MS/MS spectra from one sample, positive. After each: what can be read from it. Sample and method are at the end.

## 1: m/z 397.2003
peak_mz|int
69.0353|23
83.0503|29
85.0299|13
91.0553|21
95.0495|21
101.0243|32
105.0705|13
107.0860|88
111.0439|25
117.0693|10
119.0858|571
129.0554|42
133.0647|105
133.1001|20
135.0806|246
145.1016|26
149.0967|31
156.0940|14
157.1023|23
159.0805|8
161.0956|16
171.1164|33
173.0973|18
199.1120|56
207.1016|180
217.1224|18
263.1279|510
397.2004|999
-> Tentative composition C24H29O5+. Confidence 0.58. tR 69 s.
Fragment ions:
m/z 83.0503 C5H7O+
m/z 101.0243 C4H5O3+
m/z 107.0860 C8H11+
m/z 111.0439 C6H7O2+
m/z 119.0858 C9H11+
m/z 129.0554 C6H9O3+
m/z 133.0647 C9H9O+
m/z 135.0806 C9H11O+
m/z 145.1016 C11H13+
m/z 149.0967 C10H13O+
m/z 157.1023 C12H13+
m/z 171.1164 C13H15+
m/z 199.1120 C14H15O+
m/z 207.1016 C12H15O3+
m/z 263.1279 C15H19O4+
m/z 397.2004 C24H29O5+ precursor
Ranked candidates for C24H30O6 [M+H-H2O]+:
Dimethyldibenzylidene sorbitol, Cc1ccc(C2OC3COC(c4ccc(C)c(C)c4)OC3C(C(O)CO)O2)cc1C (0.10)
Cc1cc(C)cc(C2OC3COC(c4cc(C)cc(C)c4)OC3C(C(O)CO)O2)c1 (0.03)
none of these (0.87)

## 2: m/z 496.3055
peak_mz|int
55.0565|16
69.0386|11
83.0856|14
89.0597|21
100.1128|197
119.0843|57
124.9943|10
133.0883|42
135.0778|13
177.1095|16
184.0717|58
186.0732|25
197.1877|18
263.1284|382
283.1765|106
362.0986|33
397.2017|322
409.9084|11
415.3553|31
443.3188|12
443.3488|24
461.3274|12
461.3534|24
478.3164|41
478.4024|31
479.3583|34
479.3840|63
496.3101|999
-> Small ions: 100.1128 C6H14N+, 89.0597 C4H9O2+. Formula: undetermined. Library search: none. tR 70 s.

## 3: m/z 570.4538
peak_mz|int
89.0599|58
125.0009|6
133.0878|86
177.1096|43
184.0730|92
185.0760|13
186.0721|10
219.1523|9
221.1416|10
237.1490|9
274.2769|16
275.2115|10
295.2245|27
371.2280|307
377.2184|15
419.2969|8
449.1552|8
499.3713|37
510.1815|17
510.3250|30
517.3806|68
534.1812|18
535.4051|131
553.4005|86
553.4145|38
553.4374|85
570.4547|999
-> Tentative composition C29H64NO9+. Confidence 0.70. tR 71 s.
Fragment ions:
m/z 89.0599 C4H9O2+
m/z 274.2769 C16H36NO2+
m/z 371.2280 C16H35O9+
m/z 553.4374 C29H61O9+ loss of NH3
m/z 570.4547 C29H64NO9+ precursor

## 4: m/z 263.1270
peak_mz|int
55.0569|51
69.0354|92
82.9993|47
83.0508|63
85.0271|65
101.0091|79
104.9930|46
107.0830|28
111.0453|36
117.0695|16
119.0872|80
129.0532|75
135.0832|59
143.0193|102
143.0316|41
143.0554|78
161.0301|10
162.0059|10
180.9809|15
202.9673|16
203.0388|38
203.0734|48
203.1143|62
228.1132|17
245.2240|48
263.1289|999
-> Tentative composition C15H19O4+. This scan alone may not settle the call. tR 71 s.

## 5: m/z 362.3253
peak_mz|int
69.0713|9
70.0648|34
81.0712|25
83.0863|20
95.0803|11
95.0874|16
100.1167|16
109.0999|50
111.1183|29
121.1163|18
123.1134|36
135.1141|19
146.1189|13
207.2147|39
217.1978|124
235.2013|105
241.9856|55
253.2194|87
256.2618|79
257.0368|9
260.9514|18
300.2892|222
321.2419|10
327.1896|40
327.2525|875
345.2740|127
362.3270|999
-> Tentative composition C20H44NO4+. Some main peaks are unassigned, so the spectrum may be mixed. tR 72 s.

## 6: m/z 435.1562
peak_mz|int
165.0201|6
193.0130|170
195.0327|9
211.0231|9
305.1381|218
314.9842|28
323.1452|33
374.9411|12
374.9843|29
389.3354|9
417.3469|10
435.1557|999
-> Ion C24H28KO5+, likely [M+K]+ of C24H28O5; structure open. This ion alone may not settle the call. Confidence 0.73. tR 72 s.
Fragment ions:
m/z 193.0130 C9H5O5+
m/z 305.1381 C17H21O5+
m/z 323.1452 C24H19O+
m/z 435.1557 C24H28KO5+ precursor

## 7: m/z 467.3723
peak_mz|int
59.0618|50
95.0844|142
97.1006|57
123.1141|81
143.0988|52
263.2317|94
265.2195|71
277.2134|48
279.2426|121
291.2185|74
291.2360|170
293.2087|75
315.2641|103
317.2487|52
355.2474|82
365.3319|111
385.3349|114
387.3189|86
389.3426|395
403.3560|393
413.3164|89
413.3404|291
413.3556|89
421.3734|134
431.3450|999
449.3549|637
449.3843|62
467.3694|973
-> Mass differences fit 3 H2O to 413.3404, CH2O2 + H2O to 403.3560. Small ions: 97.1006 C7H13+, 59.0618 C2H7N2+. Formula: undetermined. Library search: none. tR 72 s.

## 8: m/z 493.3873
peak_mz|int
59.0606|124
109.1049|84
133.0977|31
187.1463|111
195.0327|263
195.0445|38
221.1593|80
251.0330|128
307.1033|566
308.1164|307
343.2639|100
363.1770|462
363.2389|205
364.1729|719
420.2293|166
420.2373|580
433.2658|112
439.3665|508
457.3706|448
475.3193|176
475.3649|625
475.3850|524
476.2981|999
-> Tentative composition C30H53O5+. This scan alone may not settle the call. tR 73 s.

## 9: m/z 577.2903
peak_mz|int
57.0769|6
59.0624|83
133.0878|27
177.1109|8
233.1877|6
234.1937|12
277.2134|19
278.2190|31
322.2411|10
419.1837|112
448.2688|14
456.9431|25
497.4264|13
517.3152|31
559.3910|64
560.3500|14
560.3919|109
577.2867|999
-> Tentative composition C29H47NaO8P+. This ion alone may not settle the call. tR 73 s.

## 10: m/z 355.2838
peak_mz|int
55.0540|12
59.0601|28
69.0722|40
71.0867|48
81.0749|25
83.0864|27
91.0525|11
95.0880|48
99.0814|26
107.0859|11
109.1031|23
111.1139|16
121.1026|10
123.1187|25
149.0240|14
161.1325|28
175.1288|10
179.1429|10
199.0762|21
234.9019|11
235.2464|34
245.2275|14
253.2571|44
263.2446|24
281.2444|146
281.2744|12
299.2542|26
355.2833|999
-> Composition C21H39O4+; not identified further. This scan alone may not settle the call. tR 74 s.

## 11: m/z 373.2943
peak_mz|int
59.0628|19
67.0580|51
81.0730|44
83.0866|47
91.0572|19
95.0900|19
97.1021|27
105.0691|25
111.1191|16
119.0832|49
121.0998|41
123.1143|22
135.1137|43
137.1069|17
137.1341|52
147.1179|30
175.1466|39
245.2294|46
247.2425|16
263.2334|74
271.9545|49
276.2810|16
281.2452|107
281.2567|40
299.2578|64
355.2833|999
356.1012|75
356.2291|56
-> Tentatively the lipid MG 18:1;O (C21H40O5, [M+H]+). This scan alone may not settle the call. Confidence 0.55. tR 74 s.
Fragment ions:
m/z 83.0866 C6H11+
m/z 137.1341 C10H17+
m/z 299.2578 C18H35O3+ loss of C3H6O2
m/z 355.2833 C21H39O4+ loss of H2O

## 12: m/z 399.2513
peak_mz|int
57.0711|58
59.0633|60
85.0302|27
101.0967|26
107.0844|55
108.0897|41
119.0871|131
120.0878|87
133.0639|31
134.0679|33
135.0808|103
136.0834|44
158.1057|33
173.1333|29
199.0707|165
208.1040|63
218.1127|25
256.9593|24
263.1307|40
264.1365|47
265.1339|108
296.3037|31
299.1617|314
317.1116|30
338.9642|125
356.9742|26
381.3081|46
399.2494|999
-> Tentatively Tri(butoxyethyl)phosphate, CCCCOCCOP(=O)(OCCOCCCC)OCCOCCCC (C18H39O7P, [M+H]+). tR 74 s.

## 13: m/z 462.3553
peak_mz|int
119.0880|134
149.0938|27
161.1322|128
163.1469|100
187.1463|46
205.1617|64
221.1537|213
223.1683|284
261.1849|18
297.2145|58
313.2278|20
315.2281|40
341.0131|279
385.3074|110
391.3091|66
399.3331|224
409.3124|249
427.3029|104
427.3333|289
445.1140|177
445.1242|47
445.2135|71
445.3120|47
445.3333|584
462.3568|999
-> Tentative composition C28H48NO4+. Confidence 0.56. tR 75 s.
Fragment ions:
m/z 161.1322 C12H17+
m/z 221.1537 C14H21O2+
m/z 223.1683 C14H23O2+
m/z 409.3124 C28H41O2+ loss of 2 H2O + NH3
m/z 445.3333 C28H45O4+ loss of NH3
m/z 462.3568 C28H48NO4+ precursor

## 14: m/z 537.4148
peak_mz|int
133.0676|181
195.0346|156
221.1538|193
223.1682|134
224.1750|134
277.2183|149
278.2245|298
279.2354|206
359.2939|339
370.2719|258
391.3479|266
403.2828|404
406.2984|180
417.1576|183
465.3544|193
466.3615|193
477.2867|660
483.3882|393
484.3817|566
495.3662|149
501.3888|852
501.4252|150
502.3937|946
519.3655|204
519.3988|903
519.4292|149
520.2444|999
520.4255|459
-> Mass differences fit 3 H2O to 483.3882. Formula: undetermined. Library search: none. tR 75 s.

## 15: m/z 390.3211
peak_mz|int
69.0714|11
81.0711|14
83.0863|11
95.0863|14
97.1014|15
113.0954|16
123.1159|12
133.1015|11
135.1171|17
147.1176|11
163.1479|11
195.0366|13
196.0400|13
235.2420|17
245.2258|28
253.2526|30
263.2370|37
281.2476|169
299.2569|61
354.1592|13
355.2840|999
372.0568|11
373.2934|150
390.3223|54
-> Ion C21H44NO5+, likely [M+NH4]+ of C21H40O5; structure open. Class: Glycerolipids. Confidence 0.99. tR 77 s.
Fragment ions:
m/z 281.2476 C18H33O2+
m/z 299.2569 C18H35O3+ loss of C3H9NO2
m/z 355.2840 C21H39O4+ loss of H2O + NH3
m/z 373.2934 C21H41O5+ loss of NH3
m/z 390.3223 C21H44NO5+ precursor

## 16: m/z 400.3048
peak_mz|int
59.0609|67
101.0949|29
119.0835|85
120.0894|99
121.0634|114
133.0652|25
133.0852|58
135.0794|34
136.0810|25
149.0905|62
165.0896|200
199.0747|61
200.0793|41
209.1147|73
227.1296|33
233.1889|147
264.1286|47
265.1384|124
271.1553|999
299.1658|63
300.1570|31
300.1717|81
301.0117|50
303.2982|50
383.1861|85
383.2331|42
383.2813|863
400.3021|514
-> Mass differences fit NH3 to 383.2813. Small ions: 59.0609 C2H7N2+. Formula: undetermined. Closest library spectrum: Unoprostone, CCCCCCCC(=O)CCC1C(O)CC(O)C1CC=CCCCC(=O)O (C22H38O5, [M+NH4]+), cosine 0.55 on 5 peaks; too weak to name it. tR 77 s.

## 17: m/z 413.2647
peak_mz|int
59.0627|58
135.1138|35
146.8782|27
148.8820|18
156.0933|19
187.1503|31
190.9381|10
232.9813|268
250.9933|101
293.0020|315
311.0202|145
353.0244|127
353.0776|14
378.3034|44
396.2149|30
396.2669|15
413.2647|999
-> Tentative composition C24H38NaO4+. tR 77 s.

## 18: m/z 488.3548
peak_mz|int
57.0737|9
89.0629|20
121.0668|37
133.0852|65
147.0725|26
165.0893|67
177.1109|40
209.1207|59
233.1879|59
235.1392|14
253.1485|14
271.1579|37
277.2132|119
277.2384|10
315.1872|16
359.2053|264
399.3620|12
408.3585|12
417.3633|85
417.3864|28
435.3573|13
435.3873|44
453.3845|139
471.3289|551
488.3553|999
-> Ion C26H50NO7+, likely [M+NH4]+ of C26H46O7; structure open. Class: Benzene and substituted derivatives. This scan alone may not settle the call. Confidence 0.92. tR 77 s.
Fragment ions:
m/z 359.2053 C18H31O7+
m/z 471.3289 C26H47O7+ loss of NH3
m/z 488.3553 C26H50NO7+ precursor
Ranked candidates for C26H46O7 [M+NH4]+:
CC(C)(C)CC(C)(C)c1ccc(OCCOCCOCCOCCOCCOCCO)cc1 (0.47)
none of these (0.53)

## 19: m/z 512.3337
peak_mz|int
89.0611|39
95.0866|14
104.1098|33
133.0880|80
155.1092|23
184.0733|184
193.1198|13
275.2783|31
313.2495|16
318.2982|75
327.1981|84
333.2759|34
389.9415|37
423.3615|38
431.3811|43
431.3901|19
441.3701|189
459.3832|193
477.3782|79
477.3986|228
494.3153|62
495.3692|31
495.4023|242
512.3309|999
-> Tentative composition C24H51NO8P+. This scan alone may not settle the call. tR 78 s.

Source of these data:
Organism: Homo sapiens
Study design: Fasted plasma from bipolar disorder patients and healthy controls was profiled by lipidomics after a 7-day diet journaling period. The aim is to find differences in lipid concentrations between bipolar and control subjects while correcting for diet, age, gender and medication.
Run details: material: fasted plasma; clinical group: healthy control; method: positive mode QTOF
Project: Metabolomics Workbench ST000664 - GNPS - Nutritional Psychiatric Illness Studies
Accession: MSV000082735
